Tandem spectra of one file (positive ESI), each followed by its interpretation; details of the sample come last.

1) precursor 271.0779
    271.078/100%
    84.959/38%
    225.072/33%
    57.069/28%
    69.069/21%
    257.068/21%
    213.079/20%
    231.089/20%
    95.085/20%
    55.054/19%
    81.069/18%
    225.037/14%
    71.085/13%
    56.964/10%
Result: Precursor loses CH2O2 to 225.072. By mass alone: 81.069 C6H9+, 71.085 C5H11+, 69.069 C5H9+, 57.069 C4H9+, 55.054 C4H7+. No formula scored well. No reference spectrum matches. RT 10.4 min.

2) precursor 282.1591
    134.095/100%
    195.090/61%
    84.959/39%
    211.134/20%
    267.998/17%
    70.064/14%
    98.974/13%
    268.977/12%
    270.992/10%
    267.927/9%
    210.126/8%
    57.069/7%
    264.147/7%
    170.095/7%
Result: Tentatively Mirtazapine-N-oxide, C[N+]1([O-])CCN2c3ncccc3Cc3ccccc3C2C1 (C17H19N3O, [M+H]+). RT 10.2 min.
Chance of each structure for C17H19N3O [M+H]+: Mirtazapine-N-oxide, C[N+]1([O-])CCN2c3ncccc3Cc3ccccc3C2C1 61%; none of these 39%
Fragment ions: 57.069 C4H9+; 70.064 C4H8N+; 134.095 C9H12N+; 170.095 C12H12N+; 195.090 C13H11N2+ loss of C4H9NO; 210.126 C15H16N+ loss of C2H4N2O; 211.134 C15H17N+•; 264.147 C17H18N3+ loss of H2O

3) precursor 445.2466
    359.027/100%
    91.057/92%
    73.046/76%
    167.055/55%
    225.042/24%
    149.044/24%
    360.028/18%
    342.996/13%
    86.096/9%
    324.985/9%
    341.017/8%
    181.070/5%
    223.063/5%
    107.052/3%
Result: Likely siloxane background ion. RT 9.9 min.

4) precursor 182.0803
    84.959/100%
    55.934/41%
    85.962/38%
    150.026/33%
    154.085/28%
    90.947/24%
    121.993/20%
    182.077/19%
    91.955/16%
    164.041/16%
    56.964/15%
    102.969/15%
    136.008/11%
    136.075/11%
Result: Best ion formula, uncertain: C9H12NO3+. Another ion of the same compound would help confirm this. Some main peaks are unassigned, so the spectrum may be mixed. RT 10.5 min.

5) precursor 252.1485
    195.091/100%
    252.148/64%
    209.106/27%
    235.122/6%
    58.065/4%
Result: Tentatively N-demethylmirtazapine, c1ccc2c(c1)Cc1cccnc1N1CCNCC21 (C16H17N3, [M+H]+). RT 9.5 min.
Chance of each structure for C16H17N3 [M+H]+: N-demethylmirtazapine, c1ccc2c(c1)Cc1cccnc1N1CCNCC21 67%; Cc1cc2c3ccccc3nc-2c2n1C(C)NCC2 9%; none of these 24%
Fragment ions: 58.065 C3H8N+; 195.091 C13H11N2+ loss of C3H7N; 209.106 C14H13N2+ loss of C2H5N; 235.122 C16H15N2+ loss of NH3; 252.148 precursor

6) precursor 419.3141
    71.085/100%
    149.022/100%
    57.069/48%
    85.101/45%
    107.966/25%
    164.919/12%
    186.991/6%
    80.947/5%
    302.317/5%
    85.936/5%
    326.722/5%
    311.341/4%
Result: Ranked ion formulas (unconfirmed): C26H43O4+ (score 0.66, explains 60%). If right, neutral C26H42O4, [M+H]+. Under C26H43O4+: fragments: 149.022 C8H5O3+, 85.101 C6H13+, 71.085 C5H11+, 57.069 C4H9+. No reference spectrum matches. RT 10.7 min.

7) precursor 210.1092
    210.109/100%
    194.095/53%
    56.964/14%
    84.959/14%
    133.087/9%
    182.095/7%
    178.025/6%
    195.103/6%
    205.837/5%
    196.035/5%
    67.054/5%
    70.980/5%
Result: Ion formula C9H17NNaO3+; adduct and structure open. Another ion of the same compound would help confirm this. RT 10.0 min.

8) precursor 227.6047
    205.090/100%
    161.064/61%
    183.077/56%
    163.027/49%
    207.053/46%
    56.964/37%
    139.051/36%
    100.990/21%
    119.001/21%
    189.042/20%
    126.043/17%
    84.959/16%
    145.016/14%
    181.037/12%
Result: No formula scored well. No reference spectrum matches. RT 9.8 min.

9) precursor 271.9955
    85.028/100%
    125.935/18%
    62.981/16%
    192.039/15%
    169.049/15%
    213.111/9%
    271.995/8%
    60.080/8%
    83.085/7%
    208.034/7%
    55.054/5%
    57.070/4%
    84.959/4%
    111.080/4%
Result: Precursor loses SO3 to 192.039. By mass alone: 85.028 C4H5O2+, 60.080 C3H10N+. Commonly read as 85.028 (the acylcarnitine marker), though other structures fit. No formula scored well. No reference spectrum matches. RT 9.6 min.

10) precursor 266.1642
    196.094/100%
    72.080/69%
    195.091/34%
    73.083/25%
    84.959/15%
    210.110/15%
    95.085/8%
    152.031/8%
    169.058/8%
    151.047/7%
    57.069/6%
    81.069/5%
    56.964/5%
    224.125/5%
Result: Best ion formula, uncertain: C17H20N3+. Some main peaks are unassigned, so the spectrum may be mixed. RT 9.5 min.

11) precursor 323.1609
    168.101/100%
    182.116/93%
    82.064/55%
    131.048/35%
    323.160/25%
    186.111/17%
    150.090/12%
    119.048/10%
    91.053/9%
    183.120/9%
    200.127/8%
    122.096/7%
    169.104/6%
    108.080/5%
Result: By mass alone: 150.090 C9H12NO+, 122.096 C8H12N+, 108.080 C7H10N+, 91.053 C7H7+, 82.064 C5H8N+. No formula scored well. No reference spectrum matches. RT 10.7 min.

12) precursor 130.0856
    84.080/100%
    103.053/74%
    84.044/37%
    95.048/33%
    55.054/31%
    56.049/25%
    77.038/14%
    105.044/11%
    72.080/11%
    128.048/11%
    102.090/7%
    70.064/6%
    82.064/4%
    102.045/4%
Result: C6H12NO2+; most likely C6H11NO2 as [M+H]+. No structure assigned. RT 10.3 min.
Fragment ions: 55.054 C4H7+ loss of C2H5NO2; 56.049 C3H6N+ loss of C3H6O2; 70.064 C4H8N+ loss of C2H4O2; 72.080 C4H10N+ loss of C2H2O2; 77.038 C6H5+ loss of 2 H2O + NH3; 82.064 C5H8N+ loss of CH4O2; 84.044 C4H6NO+ loss of C2H6O; 84.080 C5H10N+ loss of CH2O2; 95.048 C6H7O+ loss of H2O + NH3; 102.090 C5H12NO+ loss of CO

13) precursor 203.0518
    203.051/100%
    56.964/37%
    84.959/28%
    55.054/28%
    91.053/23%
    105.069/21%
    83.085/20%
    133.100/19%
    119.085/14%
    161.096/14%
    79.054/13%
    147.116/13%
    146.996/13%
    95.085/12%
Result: Best ion formula, uncertain: C6H12NaO6+. The call may need more than this one scan. RT 10.8 min.

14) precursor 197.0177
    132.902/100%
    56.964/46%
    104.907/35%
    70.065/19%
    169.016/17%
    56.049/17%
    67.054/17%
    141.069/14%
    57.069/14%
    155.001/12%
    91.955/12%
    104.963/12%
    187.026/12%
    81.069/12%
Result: No formula scored well. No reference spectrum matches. RT 10.5 min.

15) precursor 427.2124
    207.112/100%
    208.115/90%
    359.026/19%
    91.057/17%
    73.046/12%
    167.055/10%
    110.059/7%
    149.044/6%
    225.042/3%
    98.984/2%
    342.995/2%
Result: Tentatively Paliperidone, Cc1nc2n(c(=O)c1CCN1CCC(c3noc4cc(F)ccc34)CC1)CCCC2O (C23H27FN4O3, [M+H]+). RT 10.5 min.

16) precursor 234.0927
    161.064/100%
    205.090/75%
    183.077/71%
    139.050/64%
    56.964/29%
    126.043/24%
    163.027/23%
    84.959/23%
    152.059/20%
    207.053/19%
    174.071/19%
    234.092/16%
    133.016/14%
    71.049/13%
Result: Precursor loses C2H4O2 to 174.071. By mass alone: 71.049 C4H7O+. No formula scored well. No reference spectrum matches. RT 9.8 min.

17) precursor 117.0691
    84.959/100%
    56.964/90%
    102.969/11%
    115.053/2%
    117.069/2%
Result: Best ion formula, uncertain: C9H9+. The call may need more than this one scan. Some main peaks are unassigned, so the spectrum may be mixed. RT 9.4 min.

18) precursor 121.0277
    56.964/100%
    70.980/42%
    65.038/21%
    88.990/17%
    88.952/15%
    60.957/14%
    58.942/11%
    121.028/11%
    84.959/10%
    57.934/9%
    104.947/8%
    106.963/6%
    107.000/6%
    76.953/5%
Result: Probably not a sample metabolite as such: calcium adduct ion, CaCH9N2O2+. RT 10.7 min.

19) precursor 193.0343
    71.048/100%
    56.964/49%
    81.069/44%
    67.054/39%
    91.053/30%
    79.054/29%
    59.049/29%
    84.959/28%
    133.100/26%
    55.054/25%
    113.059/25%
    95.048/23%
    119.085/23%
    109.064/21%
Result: By mass alone: 59.049 C3H7O+. No formula scored well. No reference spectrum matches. RT 9.5 min.

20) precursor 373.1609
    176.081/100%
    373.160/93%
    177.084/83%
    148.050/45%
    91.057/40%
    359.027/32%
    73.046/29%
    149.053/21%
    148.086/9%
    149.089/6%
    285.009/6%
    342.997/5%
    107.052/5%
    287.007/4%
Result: Likely siloxane background ion. This scan alone may not settle the call. RT 11.0 min.

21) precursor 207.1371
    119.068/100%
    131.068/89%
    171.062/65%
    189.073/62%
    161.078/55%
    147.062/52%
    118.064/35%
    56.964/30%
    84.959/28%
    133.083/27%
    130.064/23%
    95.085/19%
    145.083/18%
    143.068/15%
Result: Best ion formula, uncertain: C13H19O2+. The call may need more than this one scan. Some main peaks are unassigned, so the spectrum may be mixed. RT 10.2 min.

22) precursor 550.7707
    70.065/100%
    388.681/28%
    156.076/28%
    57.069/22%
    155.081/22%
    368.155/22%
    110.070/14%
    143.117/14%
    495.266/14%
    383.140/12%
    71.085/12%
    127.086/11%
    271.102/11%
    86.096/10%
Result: By mass alone: 156.076 C6H10N3O2+, 155.081 C7H11N2O2+, 143.117 C7H15N2O+, 127.086 C6H11N2O+, 110.070 C5H8N3+, 86.096 C5H12N+, 71.085 C5H11+, 70.065 C4H8N+, 57.069 C4H9+. Commonly read as 70.065 (proline immonium), though other structures fit. No formula scored well. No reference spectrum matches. RT 10.1 min.

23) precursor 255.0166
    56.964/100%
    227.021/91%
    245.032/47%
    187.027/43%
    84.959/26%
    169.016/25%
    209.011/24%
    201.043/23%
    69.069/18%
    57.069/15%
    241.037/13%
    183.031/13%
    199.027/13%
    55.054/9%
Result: Probably not a sample metabolite as such: calcium adduct ion, CaC9H11O6+. RT 10.5 min.

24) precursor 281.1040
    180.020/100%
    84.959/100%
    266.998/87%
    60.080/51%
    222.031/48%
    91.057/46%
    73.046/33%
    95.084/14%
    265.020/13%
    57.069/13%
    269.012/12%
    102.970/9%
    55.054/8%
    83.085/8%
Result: Precursor loses C3H9N to 222.031. By mass alone: 95.084 C7H11+, 83.085 C6H11+, 60.080 C3H10N+, 57.069 C4H9+, 55.054 C4H7+. No formula scored well. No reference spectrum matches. RT 9.8 min.

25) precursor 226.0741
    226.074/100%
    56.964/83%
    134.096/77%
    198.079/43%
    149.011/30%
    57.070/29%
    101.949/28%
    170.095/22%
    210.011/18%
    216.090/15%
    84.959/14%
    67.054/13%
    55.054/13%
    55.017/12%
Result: Precursor loses CO to 198.079. By mass alone: 134.096 C9H12N+, 67.054 C5H7+, 57.070 C4H9+, 55.054 C4H7+, 55.017 C3H3O+. No formula scored well. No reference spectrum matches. RT 10.1 min.

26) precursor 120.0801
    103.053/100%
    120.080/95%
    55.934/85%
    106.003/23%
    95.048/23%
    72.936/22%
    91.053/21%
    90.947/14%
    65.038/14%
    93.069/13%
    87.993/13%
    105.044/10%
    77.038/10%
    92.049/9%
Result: Ion formula C8H10N+; adduct and structure open. RT 10.0 min.

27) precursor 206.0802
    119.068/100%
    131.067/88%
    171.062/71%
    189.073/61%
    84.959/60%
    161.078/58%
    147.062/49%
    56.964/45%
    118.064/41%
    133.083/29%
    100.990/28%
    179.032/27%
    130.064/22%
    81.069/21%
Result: C11H12NO3+; most likely C11H11NO3 as [M+H]+. No structure assigned. Some main peaks are unassigned, so the spectrum may be mixed. RT 10.3 min.

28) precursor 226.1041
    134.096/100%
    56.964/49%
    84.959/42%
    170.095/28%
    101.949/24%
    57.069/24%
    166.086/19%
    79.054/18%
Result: By mass alone: 57.069 C4H9+. No formula scored well. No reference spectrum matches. RT 10.6 min.

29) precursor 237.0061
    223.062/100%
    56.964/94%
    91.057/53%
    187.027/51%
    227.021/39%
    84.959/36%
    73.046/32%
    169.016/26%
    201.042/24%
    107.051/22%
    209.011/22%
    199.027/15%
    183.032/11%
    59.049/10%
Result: Probably not a sample metabolite as such: calcium adduct ion, CaC9H9O5+. RT 10.4 min.

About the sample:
Organism or sample type: Homo sapiens
MS platform: Orbitrap Fusion Lumos
This injection: extract: cold ethanol protein precipitation; group: suite 1 material A; material: plasma (NIST RM 8231 suite); method: C18 HSS T3, positive mode
Dataset: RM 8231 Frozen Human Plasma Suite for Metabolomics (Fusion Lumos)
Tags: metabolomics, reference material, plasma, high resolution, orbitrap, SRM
